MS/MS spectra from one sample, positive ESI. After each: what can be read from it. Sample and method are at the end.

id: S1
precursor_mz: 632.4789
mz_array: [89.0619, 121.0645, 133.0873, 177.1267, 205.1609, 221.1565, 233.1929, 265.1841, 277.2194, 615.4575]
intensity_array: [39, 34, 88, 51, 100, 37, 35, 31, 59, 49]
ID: Tentative composition C34H66NO9+. A better scan would help confirm this. RT 7.6 min.
Fragment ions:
615.4575 = C34H63O9+ (NH3 lost)
277.2194 = C18H29O2+
233.1929 = C16H25O+
221.1565 = C14H21O2+
205.1609 = C14H21O+
121.0645 = C8H9O+

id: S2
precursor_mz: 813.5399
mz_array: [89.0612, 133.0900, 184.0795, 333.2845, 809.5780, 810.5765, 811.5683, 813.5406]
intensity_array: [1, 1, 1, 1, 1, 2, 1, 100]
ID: Tentative composition C42H78NaO13+. This ion alone may not settle the call. RT 7.7 min.

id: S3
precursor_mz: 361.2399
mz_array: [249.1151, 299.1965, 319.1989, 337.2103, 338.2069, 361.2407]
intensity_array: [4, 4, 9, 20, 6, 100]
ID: Tentative composition C22H33O4+. A better scan would help confirm this. RT 7.9 min.

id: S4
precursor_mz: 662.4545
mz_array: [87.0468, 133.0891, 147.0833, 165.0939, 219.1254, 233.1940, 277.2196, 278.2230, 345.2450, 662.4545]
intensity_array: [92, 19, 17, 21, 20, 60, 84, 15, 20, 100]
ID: Composition C34H64NO11+; not identified further. A better scan would help confirm this. RT 7.1 min.
Fragment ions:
662.4545 = C34H64NO11+ (precursor)
345.2450 = C22H33O3+
277.2196 = C18H29O2+
233.1940 = C16H25O+
219.1254 = C10H19O5+
165.0939 = C10H13O2+
147.0833 = C10H11O+

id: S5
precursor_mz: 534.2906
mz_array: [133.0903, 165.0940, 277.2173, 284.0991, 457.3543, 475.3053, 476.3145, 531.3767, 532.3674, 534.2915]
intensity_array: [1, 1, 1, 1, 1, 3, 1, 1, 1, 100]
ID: Tentative composition C27H45NNaO6S+. A better scan would help confirm this. RT 7.4 min.
Fragment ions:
534.2915 = C27H45NNaO6S+ (precursor)
475.3053 = C26H44NaO6+ (CHNS lost)
284.0991 = C13H18NO4S+
165.0940 = C10H13O2+

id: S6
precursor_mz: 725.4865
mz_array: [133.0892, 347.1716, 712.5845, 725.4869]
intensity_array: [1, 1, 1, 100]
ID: Tentative composition C38H70NaO11+. This ion alone may not settle the call. RT 7.6 min.

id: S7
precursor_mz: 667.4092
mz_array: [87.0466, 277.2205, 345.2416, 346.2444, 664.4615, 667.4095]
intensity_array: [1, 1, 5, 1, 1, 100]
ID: [M+Na]+ of C34H60O11; a weak lead is CCCCCCCCc1ccc(OCCOCCOCCOCCOCCOCCOCCOCCOCCOC(C)=O)cc1 or something close to it. This ion alone may not settle the call. RT 7.1 min.
Fragment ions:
667.4095 = C34H60NaO11+ (precursor)
345.2416 = C20H34NaO3+
277.2205 = C18H29O2+

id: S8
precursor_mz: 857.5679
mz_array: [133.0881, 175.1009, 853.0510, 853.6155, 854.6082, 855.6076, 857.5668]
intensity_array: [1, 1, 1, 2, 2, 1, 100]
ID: Tentative composition C44H82NaO14+. This ion alone may not settle the call. RT 7.7 min.

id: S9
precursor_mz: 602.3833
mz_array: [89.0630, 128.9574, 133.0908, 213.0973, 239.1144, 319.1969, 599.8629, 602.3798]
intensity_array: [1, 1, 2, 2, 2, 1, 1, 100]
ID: Tentative composition C27H56NO13+. A better scan would help confirm this. RT 8.1 min.
Fragment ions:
602.3798 = C27H56NO13+ (precursor)
239.1144 = C9H19O7+
213.0973 = C7H17O7+

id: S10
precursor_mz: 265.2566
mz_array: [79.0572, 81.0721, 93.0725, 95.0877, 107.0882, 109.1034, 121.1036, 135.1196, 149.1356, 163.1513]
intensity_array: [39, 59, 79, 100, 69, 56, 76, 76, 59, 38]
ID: Tentative composition C18H33O+. A better scan would help confirm this. RT 7.0 min.
Fragment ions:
135.1196 = C10H15+
121.1036 = C9H13+
109.1034 = C8H13+
95.0877 = C7H11+
81.0721 = C6H9+

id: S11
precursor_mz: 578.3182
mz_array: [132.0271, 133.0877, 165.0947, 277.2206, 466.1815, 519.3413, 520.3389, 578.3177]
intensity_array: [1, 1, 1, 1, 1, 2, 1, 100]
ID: Tentative composition C29H49NNaO7S+. This ion alone may not settle the call. RT 7.4 min.
Fragment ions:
578.3177 = C29H49NNaO7S+ (precursor)
165.0947 = C7H17O2S+
132.0271 = C2H7NNaO4+

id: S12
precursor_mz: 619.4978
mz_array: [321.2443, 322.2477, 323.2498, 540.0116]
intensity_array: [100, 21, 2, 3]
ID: Tentative composition C36H68NaO6+. A better scan would help confirm this. RT 7.2 min.

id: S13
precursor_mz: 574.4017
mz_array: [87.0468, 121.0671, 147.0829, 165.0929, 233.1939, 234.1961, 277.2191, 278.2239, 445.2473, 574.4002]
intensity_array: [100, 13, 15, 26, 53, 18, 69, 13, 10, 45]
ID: Likely formula C30H52O9 ([M+NH4]+, ion C30H56NO9+). A better scan would help confirm this. RT 7.2 min.
Chance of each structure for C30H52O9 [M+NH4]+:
CC(=O)OCCOCCOCCOCCOCCOCCOCCOc1ccc(C(C)(C)CC(C)(C)C)cc1 (in silico) 0.16
CCCCCCCCc1ccc(OCCOCCOCCOCCOCCOCCOCCOC(C)=O)cc1 0.15
CCCCCCCCc1ccc(OCCOCCOCCOCCOCCOCCOCCOCC=O)cc1 0.04
something else 0.65
Fragment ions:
574.4002 = C30H56NO9+ (precursor)
445.2473 = C22H37O9+
277.2191 = C18H29O2+
233.1939 = C16H25O+
165.0929 = C10H13O2+
147.0829 = C10H11O+
121.0671 = C8H9O+

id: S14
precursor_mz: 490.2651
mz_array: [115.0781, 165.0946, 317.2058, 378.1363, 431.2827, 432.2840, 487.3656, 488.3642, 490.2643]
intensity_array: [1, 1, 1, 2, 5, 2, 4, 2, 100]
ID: Tentative composition C25H41NNaO5S+. This ion alone may not settle the call. RT 7.5 min.
Fragment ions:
490.2643 = C25H41NNaO5S+ (precursor)
431.2827 = C24H40NaO5+ (CHNS lost)
378.1363 = C17H25NNaO5S+
165.0946 = C7H17O2S+

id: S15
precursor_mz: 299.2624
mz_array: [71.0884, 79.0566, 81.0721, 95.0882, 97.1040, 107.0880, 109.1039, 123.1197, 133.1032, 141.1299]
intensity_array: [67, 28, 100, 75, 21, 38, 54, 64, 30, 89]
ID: [M+H]+ of C18H34O3; best candidate, uncertain: 10-Oxooctadecanoic acid, CCCCCCCCC(=O)CCCCCCCCC(=O)O. Class: Fatty Acyls. RT 7.2 min.
Chance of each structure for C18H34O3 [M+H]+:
10-Oxooctadecanoic acid, CCCCCCCCC(=O)CCCCCCCCC(=O)O 0.65
something else 0.35
Fragment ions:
141.1299 = C9H17O+
133.1032 = C10H13+
107.0880 = C8H11+
81.0721 = C6H9+
79.0566 = C6H7+

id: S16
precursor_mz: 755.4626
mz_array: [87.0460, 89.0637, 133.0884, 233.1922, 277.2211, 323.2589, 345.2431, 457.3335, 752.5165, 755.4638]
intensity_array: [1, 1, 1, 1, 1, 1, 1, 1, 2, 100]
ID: Likely formula C38H68O13 ([M+Na]+, ion C38H68NaO13+). This ion alone may not settle the call. RT 7.1 min.
Fragment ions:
755.4638 = C38H68NaO13+ (precursor)
457.3335 = C27H46NaO4+
277.2211 = C18H29O2+
233.1922 = C16H25O+
133.0884 = C6H13O3+
87.0460 = C4H7O2+

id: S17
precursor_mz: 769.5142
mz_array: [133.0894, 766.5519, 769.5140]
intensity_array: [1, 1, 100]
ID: Tentative composition C40H74NaO12+. This ion alone may not settle the call. RT 7.7 min.

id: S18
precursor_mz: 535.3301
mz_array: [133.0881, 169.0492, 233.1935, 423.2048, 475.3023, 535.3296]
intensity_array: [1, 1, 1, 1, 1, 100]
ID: Likely formula C28H48O8 ([M+Na]+, ion C28H48NaO8+). RT 7.2 min.
Chance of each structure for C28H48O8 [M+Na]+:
CCCCCCCCc1ccc(OCCOCCOCCOCCOCCOCCOC(C)=O)cc1 0.24
CC(=O)OCCOCCOCCOCCOCCOCCOc1ccc(C(C)(C)CC(C)(C)C)cc1 (in silico) 0.07
something else 0.69
Fragment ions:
535.3296 = C28H48NaO8+ (precursor)
475.3023 = C26H44NaO6+ (C2H4O2 lost)
423.2048 = C20H32NaO8+
233.1935 = C16H25O+

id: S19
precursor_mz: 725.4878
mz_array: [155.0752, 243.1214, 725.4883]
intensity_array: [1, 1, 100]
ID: Likely formula C38H70O11 ([M+Na]+, ion C38H70NaO11+). This ion alone may not settle the call. RT 7.6 min.

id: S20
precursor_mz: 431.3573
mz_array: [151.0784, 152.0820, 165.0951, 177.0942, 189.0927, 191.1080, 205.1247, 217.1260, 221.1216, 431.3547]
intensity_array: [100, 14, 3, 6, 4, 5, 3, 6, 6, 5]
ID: Composition C28H47O3+; not identified further. A better scan would help confirm this. Some main peaks are unassigned, so the spectrum may be mixed. RT 7.4 min.

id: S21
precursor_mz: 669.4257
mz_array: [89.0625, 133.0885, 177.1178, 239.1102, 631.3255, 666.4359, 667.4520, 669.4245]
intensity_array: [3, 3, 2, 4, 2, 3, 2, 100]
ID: Tentative composition C36H62NO8S+. What was isolated is the M+1 isotope of that ion. RT 8.0 min.

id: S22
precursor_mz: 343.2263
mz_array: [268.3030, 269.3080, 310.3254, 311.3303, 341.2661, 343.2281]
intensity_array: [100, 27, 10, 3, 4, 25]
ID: Tentative composition C20H32NaO3+. A better scan would help confirm this. Some main peaks are unassigned, so the spectrum may be mixed. RT 7.3 min.

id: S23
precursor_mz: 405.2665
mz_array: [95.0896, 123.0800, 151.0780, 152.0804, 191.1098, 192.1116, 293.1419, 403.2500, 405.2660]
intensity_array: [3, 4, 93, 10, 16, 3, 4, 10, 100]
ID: Tentative composition C22H38NaO5+. A better scan would help confirm this. RT 7.4 min.
Chance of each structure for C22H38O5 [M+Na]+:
misoprostol, CCCCC(C)(O)CC=CC1C(O)CC(=O)C1CCCCCCC(=O)OC 0.17
4-(12-hydroxyoctadec-9-enoxy)-4-oxobut-2-enoic acid, CCCCCCC(O)CC=CCCCCCCCCOC(=O)C=CC(=O)O 0.03
something else 0.80
Fragment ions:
405.2660 = C22H38NaO5+ (precursor)
191.1098 = C12H15O2+
151.0780 = C9H11O2+

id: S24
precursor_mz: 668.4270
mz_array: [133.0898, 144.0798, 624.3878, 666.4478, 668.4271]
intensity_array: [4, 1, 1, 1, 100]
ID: Tentative composition C36H62NO8S+. A better scan would help confirm this. RT 8.0 min.

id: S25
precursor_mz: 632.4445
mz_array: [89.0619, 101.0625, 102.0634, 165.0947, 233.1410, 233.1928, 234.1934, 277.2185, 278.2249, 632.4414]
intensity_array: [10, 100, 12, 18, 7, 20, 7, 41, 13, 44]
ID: Composition C33H62NO10+; not identified further. A better scan would help confirm this. Some main peaks are unassigned, so the spectrum may be mixed. RT 7.4 min.

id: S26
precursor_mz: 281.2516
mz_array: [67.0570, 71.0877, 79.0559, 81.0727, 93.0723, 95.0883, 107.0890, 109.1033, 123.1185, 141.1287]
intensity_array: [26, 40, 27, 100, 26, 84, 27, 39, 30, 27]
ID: Composition C18H33O2+; not identified further. Some main peaks are unassigned, so the spectrum may be mixed. RT 7.2 min.

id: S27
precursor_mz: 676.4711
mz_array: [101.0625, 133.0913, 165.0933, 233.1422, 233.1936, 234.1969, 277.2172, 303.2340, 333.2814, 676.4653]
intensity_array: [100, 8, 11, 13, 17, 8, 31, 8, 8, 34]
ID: Likely formula C35H62O11 ([M+NH4]+, ion C35H66NO11+). RT 7.4 min.

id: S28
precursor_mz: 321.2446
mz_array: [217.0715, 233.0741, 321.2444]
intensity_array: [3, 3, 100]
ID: Tentative composition C20H33O3+. A better scan would help confirm this. RT 7.2 min.

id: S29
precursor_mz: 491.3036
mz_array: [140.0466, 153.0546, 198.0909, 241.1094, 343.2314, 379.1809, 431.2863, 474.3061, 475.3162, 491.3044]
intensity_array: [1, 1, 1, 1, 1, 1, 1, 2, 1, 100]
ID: Tentative composition C26H44NaO7+. A better scan would help confirm this. RT 7.3 min.

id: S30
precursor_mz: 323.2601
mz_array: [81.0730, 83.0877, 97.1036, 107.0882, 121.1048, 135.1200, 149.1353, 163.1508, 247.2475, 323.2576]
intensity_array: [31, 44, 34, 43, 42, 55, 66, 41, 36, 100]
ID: Composition C20H35O3+; not identified further. A better scan would help confirm this. RT 7.0 min.

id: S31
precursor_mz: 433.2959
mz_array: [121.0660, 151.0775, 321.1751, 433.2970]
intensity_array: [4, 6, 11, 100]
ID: Tentative composition C24H42NaO5+. This ion alone may not settle the call. RT 7.5 min.

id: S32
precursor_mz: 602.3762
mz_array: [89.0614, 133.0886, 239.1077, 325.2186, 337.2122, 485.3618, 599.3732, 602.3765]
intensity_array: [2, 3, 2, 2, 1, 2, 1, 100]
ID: Tentative composition C27H56NO13+. A better scan would help confirm this. RT 8.1 min.
Fragment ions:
602.3765 = C27H56NO13+ (precursor)
325.2186 = C22H29O2+
239.1077 = C16H15O2+
133.0886 = C6H13O3+
89.0614 = C4H9O2+

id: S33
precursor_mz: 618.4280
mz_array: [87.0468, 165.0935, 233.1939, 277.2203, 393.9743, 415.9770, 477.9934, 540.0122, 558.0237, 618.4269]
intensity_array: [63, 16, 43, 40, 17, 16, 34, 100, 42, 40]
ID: Composition C32H60NO10+; not identified further. Some main peaks are unassigned, so the spectrum may be mixed. RT 7.2 min.

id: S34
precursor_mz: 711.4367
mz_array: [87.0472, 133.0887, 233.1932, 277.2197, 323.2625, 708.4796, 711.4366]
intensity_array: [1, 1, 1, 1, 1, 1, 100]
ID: Tentative composition C36H64NaO12+. This ion alone may not settle the call. RT 7.1 min.
Fragment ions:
711.4366 = C36H64NaO12+ (precursor)
323.2625 = C20H35O3+
277.2197 = C18H29O2+
233.1932 = C16H25O+
133.0887 = C6H13O3+

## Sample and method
Source: Homo sapiens
MS platform: maXis
Preparation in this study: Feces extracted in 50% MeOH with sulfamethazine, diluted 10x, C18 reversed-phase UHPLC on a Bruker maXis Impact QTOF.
Sample: material: feces; method: C18 RP-UHPLC, Bruker maXis Impact; treatment: with buffer; extract: 50% methanol; clinical group: HIV infection with opioid and methamphetamine addiction
Dataset: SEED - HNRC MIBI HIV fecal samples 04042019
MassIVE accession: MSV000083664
